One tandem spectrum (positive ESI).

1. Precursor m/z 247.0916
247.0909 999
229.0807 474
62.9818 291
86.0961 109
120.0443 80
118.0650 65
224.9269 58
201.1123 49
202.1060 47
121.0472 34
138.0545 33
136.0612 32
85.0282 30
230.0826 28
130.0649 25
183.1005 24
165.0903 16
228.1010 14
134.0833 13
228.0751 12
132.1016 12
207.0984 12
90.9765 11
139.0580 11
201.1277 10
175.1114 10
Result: Precursor loses H2O to 229.0807. By mass alone: 138.0545 C7H8NO2+, 136.0612 C5H6N5+, 130.0649 C9H8N+, 118.0650 C8H8N+, 86.0961 C5H12N+, 85.0282 C4H5O2+. Commonly read as 86.0961 (leucine or isoleucine immonium), though other structures fit. RT = 105 s

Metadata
Species: Alternaria
Mass spectrometer: Q Exactive
Material: fungal culture extract
Extract: ethyl acetate
Method: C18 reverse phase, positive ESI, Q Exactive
Time: 3 weeks
Title: Chemical and Genetic Fungal Diversity
